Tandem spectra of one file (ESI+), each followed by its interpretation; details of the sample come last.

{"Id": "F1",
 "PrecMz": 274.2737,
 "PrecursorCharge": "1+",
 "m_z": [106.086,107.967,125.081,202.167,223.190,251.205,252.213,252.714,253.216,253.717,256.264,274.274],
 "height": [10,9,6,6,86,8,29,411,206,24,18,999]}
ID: Tentative composition C16H36NO2+. Observed at 334 s.

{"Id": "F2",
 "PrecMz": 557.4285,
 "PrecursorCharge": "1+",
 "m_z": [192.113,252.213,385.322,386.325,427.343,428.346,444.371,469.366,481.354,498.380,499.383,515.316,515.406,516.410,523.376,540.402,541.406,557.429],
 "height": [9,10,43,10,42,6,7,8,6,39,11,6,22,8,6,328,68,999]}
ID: Neutral losses: NH3 to 540.402. Formula candidates: C32H56F3N2O2+, score 0.32; C29H57N4O6+, score 0.29. Observed at 333 s.

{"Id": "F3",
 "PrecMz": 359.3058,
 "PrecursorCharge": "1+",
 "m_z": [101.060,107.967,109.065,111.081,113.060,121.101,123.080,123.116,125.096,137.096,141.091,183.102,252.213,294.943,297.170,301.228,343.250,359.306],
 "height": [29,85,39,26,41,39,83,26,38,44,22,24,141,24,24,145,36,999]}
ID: Tentative composition C23H39N2O+. Another ion of the same compound would help confirm this. Observed at 333 s.

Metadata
Species: Pseudomonas sp. GV071
MS platform: Q Exactive
Run details: strain: Pseudomonas sp. GV071; extract: methanol-water (1:1); material: culture supernatant; medium: R2A; method: C18 reverse phase, positive mode, Q Exactive
Project: Populus trees 153 microbial isolates
